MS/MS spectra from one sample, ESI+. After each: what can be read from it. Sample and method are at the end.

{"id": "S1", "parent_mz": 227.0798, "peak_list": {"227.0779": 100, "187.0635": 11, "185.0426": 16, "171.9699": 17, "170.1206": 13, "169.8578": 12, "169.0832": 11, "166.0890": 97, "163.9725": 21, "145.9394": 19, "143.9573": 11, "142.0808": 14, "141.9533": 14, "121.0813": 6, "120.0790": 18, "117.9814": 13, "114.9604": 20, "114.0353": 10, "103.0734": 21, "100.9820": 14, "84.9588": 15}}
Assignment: Composition C11H12N2NaO2+; not identified further. This ion alone may not settle the call. Some main peaks are unassigned, so the spectrum may be mixed. RT 42 s.

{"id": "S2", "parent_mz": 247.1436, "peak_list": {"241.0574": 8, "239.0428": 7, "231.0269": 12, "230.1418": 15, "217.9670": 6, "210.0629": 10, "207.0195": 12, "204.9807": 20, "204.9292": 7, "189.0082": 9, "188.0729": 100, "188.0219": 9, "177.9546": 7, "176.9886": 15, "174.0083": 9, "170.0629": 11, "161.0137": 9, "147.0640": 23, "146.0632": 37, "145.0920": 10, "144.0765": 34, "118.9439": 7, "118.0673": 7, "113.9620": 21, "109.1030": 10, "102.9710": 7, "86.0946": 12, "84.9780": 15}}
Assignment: Tentative composition C14H19N2O2+. Some main peaks are unassigned, so the spectrum may be mixed. RT 43 s.

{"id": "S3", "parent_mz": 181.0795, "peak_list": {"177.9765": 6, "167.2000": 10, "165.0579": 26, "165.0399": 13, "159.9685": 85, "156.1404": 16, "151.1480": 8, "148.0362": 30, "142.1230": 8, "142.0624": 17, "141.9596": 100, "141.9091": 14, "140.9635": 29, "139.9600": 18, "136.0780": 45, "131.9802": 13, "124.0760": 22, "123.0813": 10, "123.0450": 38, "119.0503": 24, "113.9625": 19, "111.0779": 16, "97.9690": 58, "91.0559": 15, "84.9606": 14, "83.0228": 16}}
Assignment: No confident formula. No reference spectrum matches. RT 44 s.

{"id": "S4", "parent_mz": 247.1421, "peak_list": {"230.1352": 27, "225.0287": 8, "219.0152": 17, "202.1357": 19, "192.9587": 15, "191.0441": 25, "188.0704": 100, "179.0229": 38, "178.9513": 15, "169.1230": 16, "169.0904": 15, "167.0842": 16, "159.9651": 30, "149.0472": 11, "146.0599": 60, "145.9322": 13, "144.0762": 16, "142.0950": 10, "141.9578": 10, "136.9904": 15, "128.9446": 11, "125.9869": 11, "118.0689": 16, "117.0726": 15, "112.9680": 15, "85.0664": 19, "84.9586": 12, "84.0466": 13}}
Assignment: By mass alone: 169.1230 C10H17O2+. No confident formula. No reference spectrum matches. RT 46 s.

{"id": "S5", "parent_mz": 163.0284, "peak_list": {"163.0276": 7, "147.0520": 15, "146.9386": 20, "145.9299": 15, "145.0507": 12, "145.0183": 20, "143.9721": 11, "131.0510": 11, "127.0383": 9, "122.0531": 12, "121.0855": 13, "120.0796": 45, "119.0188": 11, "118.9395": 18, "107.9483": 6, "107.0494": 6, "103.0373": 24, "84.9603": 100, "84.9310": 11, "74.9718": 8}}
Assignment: Neutral losses: H2O to 145.0183. No confident formula. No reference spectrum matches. RT 47 s.

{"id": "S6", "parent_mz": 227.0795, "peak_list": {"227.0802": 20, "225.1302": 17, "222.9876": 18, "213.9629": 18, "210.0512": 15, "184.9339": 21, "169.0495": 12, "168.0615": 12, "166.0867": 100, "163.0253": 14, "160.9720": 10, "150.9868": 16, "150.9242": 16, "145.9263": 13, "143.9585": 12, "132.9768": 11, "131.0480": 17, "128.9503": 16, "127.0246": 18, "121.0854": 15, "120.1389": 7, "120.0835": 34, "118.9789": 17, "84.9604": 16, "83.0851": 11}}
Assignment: Composition C11H12N2NaO2+; not identified further. This ion alone may not settle the call. Some main peaks are unassigned, so the spectrum may be mixed. RT 48 s.

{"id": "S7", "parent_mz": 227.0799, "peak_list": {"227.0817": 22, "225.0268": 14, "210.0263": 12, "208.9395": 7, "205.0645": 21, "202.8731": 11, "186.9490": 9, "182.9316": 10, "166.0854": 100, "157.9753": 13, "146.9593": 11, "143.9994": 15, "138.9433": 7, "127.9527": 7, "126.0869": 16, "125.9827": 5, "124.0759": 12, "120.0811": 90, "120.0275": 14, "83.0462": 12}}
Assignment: By mass alone: 124.0759 C7H10NO+, 120.0811 C8H10N+. Often a marker: 120.0811 (phenylalanine immonium); isomers are possible. No confident formula. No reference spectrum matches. RT 48 s.

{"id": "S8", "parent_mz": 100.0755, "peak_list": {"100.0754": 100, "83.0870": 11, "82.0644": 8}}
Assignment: Ion C5H10NO+, likely [M+H]+ of C5H9NO; structure open. RT 49 s.

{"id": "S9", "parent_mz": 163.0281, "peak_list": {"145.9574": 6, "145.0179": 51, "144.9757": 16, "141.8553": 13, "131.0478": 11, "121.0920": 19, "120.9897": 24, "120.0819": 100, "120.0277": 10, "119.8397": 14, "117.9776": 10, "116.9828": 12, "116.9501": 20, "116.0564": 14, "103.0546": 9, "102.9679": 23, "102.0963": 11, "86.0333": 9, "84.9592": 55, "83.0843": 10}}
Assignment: Reads as inorganic or metal-containing ion. This scan alone may not settle the call. Estimated probability 0.73. RT 50 s.

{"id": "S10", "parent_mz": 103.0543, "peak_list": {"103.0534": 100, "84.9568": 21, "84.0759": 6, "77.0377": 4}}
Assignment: Tentative composition C8H7+. RT 50 s.

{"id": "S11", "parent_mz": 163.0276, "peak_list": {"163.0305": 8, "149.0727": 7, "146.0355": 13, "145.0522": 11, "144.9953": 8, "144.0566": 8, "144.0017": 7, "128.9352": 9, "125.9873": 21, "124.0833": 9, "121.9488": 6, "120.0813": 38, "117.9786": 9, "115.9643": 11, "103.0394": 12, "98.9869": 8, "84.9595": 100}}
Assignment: No confident formula. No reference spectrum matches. RT 51 s.

{"id": "S12", "parent_mz": 132.1020, "peak_list": {"132.1036": 36, "115.0858": 6, "103.0524": 13, "86.0960": [100, "C5H12N+ (CH2O2 lost)"]}}
Assignment: [M+H]+ of C6H13NO2; a weak lead is Leucine, CC(C)CC(N)C(=O)O or something close to it. Likely class: Carboxylic acids and derivatives. Estimated probability 0.60. RT 52 s.
Possible structures for C6H13NO2 [M+H]+ (probability): Leucine, CC(C)CC(N)C(=O)O (0.60); Isoleucine, CCC(C)C(N)C(=O)O (0.05); other (0.35)

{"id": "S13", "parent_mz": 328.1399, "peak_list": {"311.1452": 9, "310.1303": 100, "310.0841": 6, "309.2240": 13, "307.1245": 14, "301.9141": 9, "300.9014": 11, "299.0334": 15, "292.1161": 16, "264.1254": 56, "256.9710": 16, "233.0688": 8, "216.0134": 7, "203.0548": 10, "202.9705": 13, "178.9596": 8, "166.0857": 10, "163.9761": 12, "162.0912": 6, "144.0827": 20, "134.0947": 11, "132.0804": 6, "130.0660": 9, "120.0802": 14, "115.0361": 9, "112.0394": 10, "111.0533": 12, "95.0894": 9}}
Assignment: Ion C15H22NO7+, likely [M+H]+ of C15H21NO7; structure open. RT 52 s.

{"id": "S14", "parent_mz": 132.1023, "peak_list": {"132.1032": [48, "C6H14NO2+ (precursor)"], "115.0560": 5, "115.0068": 5, "114.0642": 4, "113.0618": 5, "103.0533": 16, "103.0260": 6, "97.0271": 4, "90.9042": 4, "88.0226": 6, "86.0965": [100, "C5H12N+ (CH2O2 lost)"], "84.9572": 5}}
Assignment: [M+H]+ of C6H13NO2; a weak lead is Leucine, CC(C)CC(N)C(=O)O or something close to it. Likely class: Carboxylic acids and derivatives. This scan alone may not settle the call. Estimated probability 0.56. RT 53 s.
Possible structures for C6H13NO2 [M+H]+ (probability): Leucine, CC(C)CC(N)C(=O)O (0.56); Isoleucine, CCC(C)C(N)C(=O)O (0.05); other (0.39)

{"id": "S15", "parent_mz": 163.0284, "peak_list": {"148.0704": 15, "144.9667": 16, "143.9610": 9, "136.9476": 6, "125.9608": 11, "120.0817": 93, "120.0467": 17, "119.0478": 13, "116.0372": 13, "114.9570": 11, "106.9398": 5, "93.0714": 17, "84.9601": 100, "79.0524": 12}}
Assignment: Tentative composition C11H3N2+. May be an in-source fragment. Some main peaks are unassigned, so the spectrum may be mixed. RT 53 s.

{"id": "S16", "parent_mz": 132.1017, "peak_list": {"132.1026": [74, "C6H14NO2+ (precursor)"], "113.9594": 8, "103.0535": 30, "87.1057": 12, "87.0425": 5, "86.0958": [100, "C5H12N+ (CH2O2 lost)"], "84.9637": 11}}
Assignment: [M+H]+ of C6H13NO2; a weak lead is Leucine, CC(C)CC(N)C(=O)O or something close to it. Likely class: Carboxylic acids and derivatives. Estimated probability 0.59. RT 55 s.
Possible structures for C6H13NO2 [M+H]+ (probability): Leucine, CC(C)CC(N)C(=O)O (0.59); Isoleucine, CCC(C)C(N)C(=O)O (0.05); other (0.36)

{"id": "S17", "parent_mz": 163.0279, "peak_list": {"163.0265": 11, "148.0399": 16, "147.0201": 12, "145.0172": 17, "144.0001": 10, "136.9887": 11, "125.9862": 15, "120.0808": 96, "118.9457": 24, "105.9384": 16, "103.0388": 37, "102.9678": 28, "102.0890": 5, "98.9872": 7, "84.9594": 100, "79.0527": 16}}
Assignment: Neutral losses: H2O to 145.0172. By mass alone: 103.0388 C4H7O3+. No confident formula. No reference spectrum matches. RT 55 s.

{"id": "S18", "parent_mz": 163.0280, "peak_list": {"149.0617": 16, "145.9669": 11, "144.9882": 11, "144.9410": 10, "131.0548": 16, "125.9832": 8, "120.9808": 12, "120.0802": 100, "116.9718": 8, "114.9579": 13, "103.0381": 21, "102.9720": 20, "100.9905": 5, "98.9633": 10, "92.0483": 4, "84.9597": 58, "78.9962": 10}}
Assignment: Reads as inorganic or metal-containing ion. This scan alone may not settle the call. Estimated probability 0.78. RT 58 s.

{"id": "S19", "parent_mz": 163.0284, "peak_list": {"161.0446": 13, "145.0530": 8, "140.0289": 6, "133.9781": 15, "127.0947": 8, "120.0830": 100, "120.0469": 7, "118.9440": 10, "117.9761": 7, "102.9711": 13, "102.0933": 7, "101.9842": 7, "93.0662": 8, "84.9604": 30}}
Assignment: Reads as inorganic or metal-containing ion. This scan alone may not settle the call. Estimated probability 0.78. RT 59 s.

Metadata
Organism or sample type: Homo sapiens
Mass spectrometer: maXis 4G
Preparation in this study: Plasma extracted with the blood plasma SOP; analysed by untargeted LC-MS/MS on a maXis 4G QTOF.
Material: blood plasma
Clinical group: healthy
Project: Nobel twin study blood plasma
